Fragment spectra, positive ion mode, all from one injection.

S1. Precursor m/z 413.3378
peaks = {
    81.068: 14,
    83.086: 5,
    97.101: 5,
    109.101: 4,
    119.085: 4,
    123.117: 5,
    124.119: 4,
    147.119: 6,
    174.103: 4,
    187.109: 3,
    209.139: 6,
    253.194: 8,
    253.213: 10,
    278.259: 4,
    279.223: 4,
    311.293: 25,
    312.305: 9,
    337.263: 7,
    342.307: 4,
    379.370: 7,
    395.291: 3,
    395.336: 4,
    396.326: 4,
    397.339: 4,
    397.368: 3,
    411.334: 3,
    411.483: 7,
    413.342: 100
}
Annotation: Low-mass fragments fit 119.085 C9H11+, 109.101 C8H13+, 97.101 C7H13+, 83.086 C6H11+. Elutes at 8.1 min.

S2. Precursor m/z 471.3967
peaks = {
    117.087: 7,
    123.118: 5,
    135.111: (5, "C5H15N2O2+"),
    145.101: (5, "C11H13+"),
    146.960: 4,
    155.010: 5,
    158.000: 6,
    160.075: (100, "C10H10NO+"),
    161.076: 8,
    173.070: (5, "C10H9N2O+"),
    175.145: 9,
    177.034: 7,
    177.097: 14,
    192.180: 4,
    197.009: 4,
    240.980: 5,
    255.915: 4,
    256.265: 10,
    311.299: 6,
    321.148: 4,
    336.265: 6,
    361.156: 3,
    412.773: 4,
    432.150: 5,
    433.338: 5,
    451.376: 5,
    452.434: 5,
    454.329: 3,
    454.369: (10, "C30H48NO2+"),
    469.354: 23,
    469.409: 4,
    471.395: (37, "precursor")
}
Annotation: Tentatively N-arachinoyl-5-hydroxytryptamide, CCCCCCCCCCCCCCCCCCCC(=O)NCCc1c[nH]c2ccc(O)cc12 or a related isomer (C30H50N2O2, [M+H]+). Elutes at 8.1 min.
Structure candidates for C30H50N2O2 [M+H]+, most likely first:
  N-arachinoyl-5-hydroxytryptamide, CCCCCCCCCCCCCCCCCCCC(=O)NCCc1c[nH]c2ccc(O)cc12 (0.52)
  something else (0.48)

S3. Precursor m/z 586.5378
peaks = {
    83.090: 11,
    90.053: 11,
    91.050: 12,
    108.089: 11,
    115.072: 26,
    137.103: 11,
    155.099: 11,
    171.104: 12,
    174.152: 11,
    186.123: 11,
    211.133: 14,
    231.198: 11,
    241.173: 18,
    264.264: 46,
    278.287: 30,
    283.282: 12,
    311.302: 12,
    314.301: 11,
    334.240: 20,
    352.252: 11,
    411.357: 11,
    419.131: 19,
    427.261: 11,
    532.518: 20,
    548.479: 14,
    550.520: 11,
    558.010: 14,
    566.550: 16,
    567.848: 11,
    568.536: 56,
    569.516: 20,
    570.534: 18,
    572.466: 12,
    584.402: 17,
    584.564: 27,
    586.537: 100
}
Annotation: The ion is C35H72NO5+. This scan alone may not settle the call. Some main peaks are unassigned, so the spectrum may be mixed. Elutes at 9.0 min.

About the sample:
Sample origin: Homo sapiens
Instrument: maXis
Preparation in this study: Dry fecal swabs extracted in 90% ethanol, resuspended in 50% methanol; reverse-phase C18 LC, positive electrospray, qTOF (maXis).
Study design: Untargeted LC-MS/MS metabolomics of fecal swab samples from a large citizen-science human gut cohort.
Material: feces
Clinical group: healthy
Extract: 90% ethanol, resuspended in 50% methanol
Data set: AmericanGut3K dataset
